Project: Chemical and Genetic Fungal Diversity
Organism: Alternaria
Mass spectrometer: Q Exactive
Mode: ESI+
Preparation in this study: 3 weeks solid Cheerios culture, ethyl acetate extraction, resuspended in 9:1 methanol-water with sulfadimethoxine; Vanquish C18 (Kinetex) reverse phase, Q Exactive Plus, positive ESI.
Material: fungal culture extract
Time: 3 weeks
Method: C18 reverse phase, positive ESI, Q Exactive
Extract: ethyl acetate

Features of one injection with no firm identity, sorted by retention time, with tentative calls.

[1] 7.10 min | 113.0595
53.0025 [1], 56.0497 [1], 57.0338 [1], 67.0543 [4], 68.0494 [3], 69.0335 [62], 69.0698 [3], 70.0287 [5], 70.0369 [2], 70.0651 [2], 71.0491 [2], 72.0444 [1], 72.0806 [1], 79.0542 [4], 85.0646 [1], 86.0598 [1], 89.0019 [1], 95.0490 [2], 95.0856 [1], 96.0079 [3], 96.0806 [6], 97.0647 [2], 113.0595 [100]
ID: [M+H-H2O]+ of C6H10O3; best candidate, uncertain: (Hydroxyethyl)methacrylate, C=C(C)C(=O)OCCO.
Peak assignments: 67.0543 = C5H7+ (loss of CH2O2) | 69.0335 = C4H5O+ (loss of C2H4O) | 69.0698 = C5H9+ (loss of CO2) | 113.0595 = precursor
Ranked candidates for C6H10O3 [M+H-H2O]+: (Hydroxyethyl)methacrylate, C=C(C)C(=O)OCCO, p=0.67 | none of these, p=0.33

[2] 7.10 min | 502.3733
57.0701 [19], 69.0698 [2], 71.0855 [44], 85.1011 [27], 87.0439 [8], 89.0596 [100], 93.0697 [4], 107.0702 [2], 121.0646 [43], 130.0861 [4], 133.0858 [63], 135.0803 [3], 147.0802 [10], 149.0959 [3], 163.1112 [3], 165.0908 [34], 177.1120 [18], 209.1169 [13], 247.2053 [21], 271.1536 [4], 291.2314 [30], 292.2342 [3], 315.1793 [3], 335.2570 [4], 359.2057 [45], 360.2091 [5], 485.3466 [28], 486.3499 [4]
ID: Tentatively CCCCCCCCCc1ccc(OCCOCCOCCOCCOCCOCCO)cc1 or a related isomer (C27H48O7, [M+NH4]+). Likely class: Benzene and substituted derivatives.
Peak assignments: 57.0701 = C4H9+ | 71.0855 = C5H11+ | 85.1011 = C6H13+ | 87.0439 = C4H7O2+ | 93.0697 = C7H9+ | 121.0646 = C8H9O+ | 147.0802 = C10H11O+ | 165.0908 = C10H13O2+ | 209.1169 = C12H17O3+ | 247.2053 = C17H27O+ | 271.1536 = C14H23O5+ | 359.2057 = C18H31O7+ | 485.3466 = C27H49O7+ (loss of NH3)
Ranked candidates for C27H48O7 [M+NH4]+: CCCCCCC(C)(C)c1ccc(OCCOCCOCCOCCOCCOCCO)cc1, p=0.21 | CCCCCCCCCc1ccc(OCCOCCOCCOCCOCCOCCO)cc1, p=0.14 | none of these, p=0.65

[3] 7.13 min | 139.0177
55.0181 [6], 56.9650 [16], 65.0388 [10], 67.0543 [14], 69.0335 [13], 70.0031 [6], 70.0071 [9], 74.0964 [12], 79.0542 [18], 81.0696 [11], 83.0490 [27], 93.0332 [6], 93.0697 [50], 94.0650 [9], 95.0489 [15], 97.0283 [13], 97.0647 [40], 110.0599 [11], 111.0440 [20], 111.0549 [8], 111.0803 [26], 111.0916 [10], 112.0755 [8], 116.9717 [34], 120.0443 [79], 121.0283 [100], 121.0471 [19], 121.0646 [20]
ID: Small ions: 65.0388 C5H5+.

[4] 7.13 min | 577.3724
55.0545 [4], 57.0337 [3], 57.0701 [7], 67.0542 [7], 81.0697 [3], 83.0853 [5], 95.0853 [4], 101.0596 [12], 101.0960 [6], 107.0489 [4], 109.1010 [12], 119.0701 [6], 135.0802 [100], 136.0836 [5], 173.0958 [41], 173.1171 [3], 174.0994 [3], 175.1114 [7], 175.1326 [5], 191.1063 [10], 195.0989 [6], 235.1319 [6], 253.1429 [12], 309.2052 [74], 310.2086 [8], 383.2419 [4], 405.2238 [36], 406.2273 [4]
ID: Ion C33H53O8+, likely [M+H]+ of C33H52O8; structure open.
Peak assignments: 55.0545 = C4H7+ | 57.0701 = C4H9+ | 67.0542 = C5H7+ | 83.0853 = C6H11+ | 101.0596 = C5H9O2+ | 101.0960 = C6H13O+ | 109.1010 = C8H13+ | 119.0701 = C5H11O3+ | 135.0802 = C9H11O+ | 173.0958 = C12H13O+ | 175.1114 = C12H15O+ | 175.1326 = C9H19O3+ | 191.1063 = C12H15O2+ | 235.1319 = C14H19O3+ | 253.1429 = C14H21O4+ | 309.2052 = C18H29O4+
Ranked candidates for C33H52O8 [M+H]+: CCCCOCCOCC(O)COc1ccc(C(C)(C)c2ccc(OCC(O)COCCOCCCC)cc2)cc1 (in silico), p=0.17 | none of these, p=0.83

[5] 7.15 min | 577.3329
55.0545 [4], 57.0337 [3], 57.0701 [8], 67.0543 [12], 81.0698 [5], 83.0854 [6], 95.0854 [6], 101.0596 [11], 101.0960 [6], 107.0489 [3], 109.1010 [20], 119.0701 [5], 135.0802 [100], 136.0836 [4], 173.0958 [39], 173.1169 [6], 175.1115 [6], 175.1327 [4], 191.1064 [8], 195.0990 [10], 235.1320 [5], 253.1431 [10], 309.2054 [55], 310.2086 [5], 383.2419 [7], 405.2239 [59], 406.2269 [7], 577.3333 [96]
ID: Ion C30H50NaO9+, likely [M+Na]+ of C30H50O9; structure open.
Peak assignments: 55.0545 = C4H7+ | 57.0701 = C4H9+ | 67.0543 = C5H7+ | 81.0698 = C6H9+ | 83.0854 = C6H11+ | 95.0854 = C7H11+ | 101.0596 = C5H9O2+ | 101.0960 = C6H13O+ | 109.1010 = C8H13+ | 119.0701 = C5H11O3+ | 135.0802 = C9H11O+ | 173.0958 = C12H13O+ | 173.1169 = C9H17O3+ | 175.1115 = C12H15O+ | 175.1327 = C9H19O3+ | 191.1064 = C12H15O2+ | 195.0990 = C9H16NaO3+ | 235.1320 = C14H19O3+ | 253.1431 = C14H21O4+ | 309.2054 = C18H29O4+ | 383.2419 = C21H35O6+ | 405.2239 = C21H34NaO6+ | 577.3333 = precursor

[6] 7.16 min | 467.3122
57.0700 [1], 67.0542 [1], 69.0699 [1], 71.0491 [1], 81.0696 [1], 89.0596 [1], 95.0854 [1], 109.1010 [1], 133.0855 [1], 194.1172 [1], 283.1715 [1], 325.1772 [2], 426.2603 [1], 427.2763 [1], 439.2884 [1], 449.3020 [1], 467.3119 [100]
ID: Ion formula probably C28H44NaO4+.
Peak assignments: 57.0700 = C4H9+ | 67.0542 = C5H7+ | 69.0699 = C5H9+ | 71.0491 = C4H7O+ | 81.0696 = C6H9+ | 95.0854 = C7H11+ | 109.1010 = C8H13+ | 325.1772 = C19H26NaO3+ | 449.3020 = C28H42NaO3+ (loss of H2O) | 467.3119 = precursor

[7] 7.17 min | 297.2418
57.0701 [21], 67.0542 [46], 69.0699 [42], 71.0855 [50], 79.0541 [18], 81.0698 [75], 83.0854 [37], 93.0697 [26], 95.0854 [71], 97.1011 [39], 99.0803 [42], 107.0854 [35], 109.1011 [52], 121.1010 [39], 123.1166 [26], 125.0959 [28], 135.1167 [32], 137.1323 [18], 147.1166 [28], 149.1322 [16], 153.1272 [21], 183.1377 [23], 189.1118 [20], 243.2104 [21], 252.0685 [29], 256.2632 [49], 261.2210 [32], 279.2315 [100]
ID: A weak lead: FA 18:1;O2, C18H34O4, [M+H-H2O]+.
Peak assignments: 57.0701 = C4H9+ | 67.0542 = C5H7+ | 69.0699 = C5H9+ | 71.0855 = C5H11+ | 79.0541 = C6H7+ | 81.0698 = C6H9+ | 83.0854 = C6H11+ | 93.0697 = C7H9+ | 95.0854 = C7H11+ | 97.1011 = C7H13+ | 99.0803 = C6H11O+ | 107.0854 = C8H11+ | 109.1011 = C8H13+ | 121.1010 = C9H13+ | 123.1166 = C9H15+ | 125.0959 = C8H13O+ | 135.1167 = C10H15+ | 137.1323 = C10H17+ | 147.1166 = C11H15+ | 149.1322 = C11H17+ | 153.1272 = C10H17O+ | 183.1377 = C11H19O2+ | 243.2104 = C18H27+ (loss of 3 H2O) | 261.2210 = C18H29O+ (loss of 2 H2O) | 279.2315 = C18H31O2+ (loss of H2O)

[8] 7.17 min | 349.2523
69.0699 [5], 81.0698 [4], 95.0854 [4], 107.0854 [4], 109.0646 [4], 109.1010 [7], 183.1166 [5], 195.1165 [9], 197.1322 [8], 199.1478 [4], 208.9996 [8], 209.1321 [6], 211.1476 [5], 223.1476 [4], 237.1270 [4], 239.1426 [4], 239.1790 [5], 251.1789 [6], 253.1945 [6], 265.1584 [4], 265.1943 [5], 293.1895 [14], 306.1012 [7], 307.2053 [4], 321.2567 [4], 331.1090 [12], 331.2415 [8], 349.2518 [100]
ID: Ion formula probably C25H33O+.
Peak assignments: 69.0699 = C5H9+ | 81.0698 = C6H9+ | 95.0854 = C7H11+ | 107.0854 = C8H11+ | 109.0646 = C7H9O+ | 109.1010 = C8H13+ | 183.1166 = C14H15+ | 195.1165 = C15H15+ | 197.1322 = C15H17+ | 199.1478 = C15H19+ | 209.1321 = C16H17+ | 211.1476 = C16H19+ | 223.1476 = C17H19+ | 237.1270 = C17H17O+ | 239.1426 = C17H19O+ | 239.1790 = C18H23+ | 251.1789 = C19H23+ (loss of C6H10O) | 253.1945 = C19H25+ (loss of C6H8O) | 265.1584 = C19H21O+ (loss of C6H12) | 265.1943 = C20H25+ (loss of C5H8O) | 293.1895 = C21H25O+ (loss of C4H8) | 307.2053 = C22H27O+ (loss of C3H6) | 321.2567 = C24H33+ (loss of CO) | 331.2415 = C25H31+ (loss of H2O) | 349.2518 = precursor

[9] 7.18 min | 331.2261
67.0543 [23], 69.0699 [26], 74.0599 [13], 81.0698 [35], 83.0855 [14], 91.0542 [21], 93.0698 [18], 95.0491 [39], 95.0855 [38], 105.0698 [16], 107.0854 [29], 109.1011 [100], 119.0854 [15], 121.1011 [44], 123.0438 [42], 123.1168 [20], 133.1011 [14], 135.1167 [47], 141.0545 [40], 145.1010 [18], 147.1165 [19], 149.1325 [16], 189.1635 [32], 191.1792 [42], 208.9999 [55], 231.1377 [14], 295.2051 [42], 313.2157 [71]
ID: Ion C21H31O3+, likely [M+H]+ of C21H30O3; structure open. Likely class: Prenol lipids.
Peak assignments: 67.0543 = C5H7+ | 69.0699 = C5H9+ | 81.0698 = C6H9+ | 83.0855 = C6H11+ | 91.0542 = C7H7+ | 93.0698 = C7H9+ | 95.0491 = C6H7O+ | 95.0855 = C7H11+ | 105.0698 = C8H9+ | 107.0854 = C8H11+ | 109.1011 = C8H13+ | 119.0854 = C9H11+ | 121.1011 = C9H13+ | 123.0438 = C7H7O2+ | 123.1168 = C9H15+ | 133.1011 = C10H13+ | 135.1167 = C10H15+ | 141.0545 = C7H9O3+ | 145.1010 = C11H13+ | 147.1165 = C11H15+ | 149.1325 = C11H17+ | 189.1635 = C14H21+ | 191.1792 = C14H23+ | 231.1377 = C15H19O2+ | 295.2051 = C21H27O+ (loss of 2 H2O) | 313.2157 = C21H29O2+ (loss of H2O)

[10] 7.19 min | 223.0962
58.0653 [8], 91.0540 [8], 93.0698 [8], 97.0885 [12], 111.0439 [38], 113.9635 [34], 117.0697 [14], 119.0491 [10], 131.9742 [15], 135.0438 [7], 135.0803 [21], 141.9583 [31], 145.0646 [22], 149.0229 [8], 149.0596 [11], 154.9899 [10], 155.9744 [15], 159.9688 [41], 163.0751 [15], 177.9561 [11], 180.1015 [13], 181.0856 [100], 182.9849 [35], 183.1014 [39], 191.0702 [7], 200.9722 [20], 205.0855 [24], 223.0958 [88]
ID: Ion C12H15O4+, likely [M+H]+ of C12H14O4; structure open.
Peak assignments: 91.0540 = C7H7+ | 93.0698 = C7H9+ | 111.0439 = C6H7O2+ | 117.0697 = C9H9+ | 119.0491 = C8H7O+ | 135.0438 = C8H7O2+ (loss of C4H8O2) | 135.0803 = C9H11O+ (loss of C3H4O3) | 145.0646 = C10H9O+ (loss of C2H6O3) | 149.0229 = C8H5O3+ (loss of C4H10O) | 149.0596 = C9H9O2+ (loss of C3H6O2) | 163.0751 = C10H11O2+ (loss of C2H4O2) | 181.0856 = C10H13O3+ (loss of C2H2O) | 191.0702 = C11H11O3+ (loss of CH4O) | 205.0855 = C12H13O3+ (loss of H2O) | 223.0958 = precursor

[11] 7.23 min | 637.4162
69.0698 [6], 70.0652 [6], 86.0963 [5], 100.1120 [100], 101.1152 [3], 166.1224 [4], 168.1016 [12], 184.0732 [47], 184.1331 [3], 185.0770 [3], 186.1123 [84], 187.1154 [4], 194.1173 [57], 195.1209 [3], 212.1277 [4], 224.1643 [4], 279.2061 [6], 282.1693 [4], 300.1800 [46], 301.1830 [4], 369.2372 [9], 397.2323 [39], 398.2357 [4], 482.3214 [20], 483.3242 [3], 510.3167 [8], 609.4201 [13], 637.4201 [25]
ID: Tentative formulas, best first: C33H57N4O8+ 0.53. The first would be C33H56N4O8 as [M+H]+. Under C33H57N4O8+: fragments: 609.4201 C32H57N4O7+, 510.3167 C26H44N3O7+, 482.3214 C25H44N3O6+, 397.2323 C20H33N2O6+, 369.2372 C19H33N2O5+, 300.1800 C15H26NO5+, 279.2061 C16H27N2O2+, 224.1643 C13H22NO2+, 212.1277 C11H18NO3+, 194.1173 C11H16NO2+, 186.1123 C9H16NO3+, 168.1016 C9H14NO2+, 166.1224 C10H16NO+, 100.1120 C6H14N+, 86.0963 C5H12N+, 70.0652 C4H8N+, 69.0698 C5H9+. Mass differences fit CO to 609.4201.

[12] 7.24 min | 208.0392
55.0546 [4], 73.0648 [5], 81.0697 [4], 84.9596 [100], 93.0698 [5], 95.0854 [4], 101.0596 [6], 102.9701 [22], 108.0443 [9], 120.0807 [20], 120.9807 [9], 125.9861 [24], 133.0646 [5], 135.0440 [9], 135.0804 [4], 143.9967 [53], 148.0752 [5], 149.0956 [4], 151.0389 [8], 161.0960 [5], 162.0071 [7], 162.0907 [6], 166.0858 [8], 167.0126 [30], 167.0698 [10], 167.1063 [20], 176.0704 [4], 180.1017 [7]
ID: Reads as calcium adduct ion (CaC7H10N3O2+). A better scan would help confirm this.

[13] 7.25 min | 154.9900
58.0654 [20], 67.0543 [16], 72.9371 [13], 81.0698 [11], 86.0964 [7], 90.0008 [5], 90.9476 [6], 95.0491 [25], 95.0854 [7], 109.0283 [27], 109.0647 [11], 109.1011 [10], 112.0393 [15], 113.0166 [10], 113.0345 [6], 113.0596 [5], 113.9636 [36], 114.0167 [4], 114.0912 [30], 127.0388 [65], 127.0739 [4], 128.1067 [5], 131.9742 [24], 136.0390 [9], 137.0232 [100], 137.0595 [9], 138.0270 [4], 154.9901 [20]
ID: Reads as iron adduct ion (FeC4H7N2O+). A better scan would help confirm this.

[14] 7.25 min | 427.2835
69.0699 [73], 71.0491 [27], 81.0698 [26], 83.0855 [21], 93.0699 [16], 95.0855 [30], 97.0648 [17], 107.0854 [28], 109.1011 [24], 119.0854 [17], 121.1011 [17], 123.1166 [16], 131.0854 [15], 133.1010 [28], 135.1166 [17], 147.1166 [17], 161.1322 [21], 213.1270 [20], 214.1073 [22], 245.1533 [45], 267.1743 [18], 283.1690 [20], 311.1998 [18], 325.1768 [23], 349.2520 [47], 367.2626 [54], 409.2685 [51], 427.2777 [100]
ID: Mass differences fit C2H4O2 to 367.2626. Small ions: 161.1322 C12H17+, 147.1166 C11H15+, 135.1166 C10H15+, 133.1010 C10H13+, 131.0854 C10H11+, 123.1166 C9H15+, 121.1011 C9H13+, 119.0854 C9H11+, 109.1011 C8H13+, 107.0854 C8H11+, 97.0648 C6H9O+, 95.0855 C7H11+, 93.0699 C7H9+, 83.0855 C6H11+, 81.0698 C6H9+, 71.0491 C4H7O+, 69.0699 C5H9+.

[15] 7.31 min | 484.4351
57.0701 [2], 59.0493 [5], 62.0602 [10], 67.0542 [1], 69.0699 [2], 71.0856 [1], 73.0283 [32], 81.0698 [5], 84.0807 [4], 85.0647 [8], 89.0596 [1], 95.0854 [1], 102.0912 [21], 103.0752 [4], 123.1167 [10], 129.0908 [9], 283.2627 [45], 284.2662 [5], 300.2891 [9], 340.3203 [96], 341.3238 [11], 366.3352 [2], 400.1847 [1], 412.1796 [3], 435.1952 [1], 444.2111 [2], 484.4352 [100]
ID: Ion formula probably C29H58NO4+.
Peak assignments: 59.0493 = C3H7O+ | 62.0602 = C2H8NO+ | 73.0283 = C3H5O2+ | 81.0698 = C6H9+ | 84.0807 = C5H10N+ | 85.0647 = C5H9O+ | 102.0912 = C5H12NO+ | 103.0752 = C5H11O2+ | 123.1167 = C9H15+ | 129.0908 = C7H13O2+ | 283.2627 = C18H35O2+ | 300.2891 = C18H38NO2+ | 340.3203 = C21H42NO2+ | 484.4352 = precursor

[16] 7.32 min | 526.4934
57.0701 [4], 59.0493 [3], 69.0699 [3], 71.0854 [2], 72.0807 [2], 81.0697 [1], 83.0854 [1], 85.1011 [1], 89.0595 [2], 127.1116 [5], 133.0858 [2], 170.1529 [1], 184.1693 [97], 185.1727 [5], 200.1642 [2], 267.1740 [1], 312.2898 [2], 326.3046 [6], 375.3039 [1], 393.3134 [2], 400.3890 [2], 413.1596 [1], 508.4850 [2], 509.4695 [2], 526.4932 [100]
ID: Ion formula probably C31H64N3O3+.
Peak assignments: 57.0701 = C4H9+ | 127.1116 = C8H15O+ | 184.1693 = C11H22NO+ | 326.3046 = C20H40NO2+ | 526.4932 = precursor
Ranked candidates for C31H63N3O3 [M+H]+: CCCCCCCC(=O)NCCCNCCCCNC(=O)CCCCCCCCCCCCCCCO (in silico), p=0.06 | CCCCCCCCCCCCCC(O)CC(=O)NCCCCNCCCNC(=O)CCCCCCC (in silico), p=0.04 | none of these, p=0.90

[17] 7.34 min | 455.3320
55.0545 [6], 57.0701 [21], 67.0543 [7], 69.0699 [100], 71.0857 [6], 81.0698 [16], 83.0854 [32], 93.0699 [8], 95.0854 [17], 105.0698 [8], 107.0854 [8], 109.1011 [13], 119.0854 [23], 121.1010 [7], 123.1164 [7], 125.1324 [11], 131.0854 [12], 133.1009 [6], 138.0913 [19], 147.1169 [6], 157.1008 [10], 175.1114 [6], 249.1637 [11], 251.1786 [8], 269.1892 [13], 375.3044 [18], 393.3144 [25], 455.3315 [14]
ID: Small ions: 157.1008 C12H13+, 147.1169 C11H15+, 138.0913 C8H12NO+, 133.1009 C10H13+, 131.0854 C10H11+, 125.1324 C9H17+, 123.1164 C9H15+, 121.1010 C9H13+, 119.0854 C9H11+, 109.1011 C8H13+, 107.0854 C8H11+, 105.0698 C8H9+, 95.0854 C7H11+, 93.0699 C7H9+, 83.0854 C6H11+, 81.0698 C6H9+, 71.0857 C5H11+, 69.0699 C5H9+, 67.0543 C5H7+, 57.0701 C4H9+, 55.0545 C4H7+.

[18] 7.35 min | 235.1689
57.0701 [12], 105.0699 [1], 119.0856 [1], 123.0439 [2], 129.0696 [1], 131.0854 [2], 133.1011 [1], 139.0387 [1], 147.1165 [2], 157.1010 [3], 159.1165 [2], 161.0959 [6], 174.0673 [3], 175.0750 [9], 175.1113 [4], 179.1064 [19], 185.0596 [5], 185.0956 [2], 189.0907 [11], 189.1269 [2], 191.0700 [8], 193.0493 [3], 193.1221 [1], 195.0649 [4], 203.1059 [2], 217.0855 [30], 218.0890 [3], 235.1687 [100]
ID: Ion C15H23O2+, likely [M+H]+ of C15H22O2; structure open.

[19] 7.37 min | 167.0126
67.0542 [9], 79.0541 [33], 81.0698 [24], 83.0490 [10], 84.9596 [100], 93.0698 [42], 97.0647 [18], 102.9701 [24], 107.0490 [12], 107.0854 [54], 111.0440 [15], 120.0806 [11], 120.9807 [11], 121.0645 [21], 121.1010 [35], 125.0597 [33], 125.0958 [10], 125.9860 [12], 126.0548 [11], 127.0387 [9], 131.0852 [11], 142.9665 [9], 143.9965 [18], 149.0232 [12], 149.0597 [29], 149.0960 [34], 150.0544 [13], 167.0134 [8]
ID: No annotation.
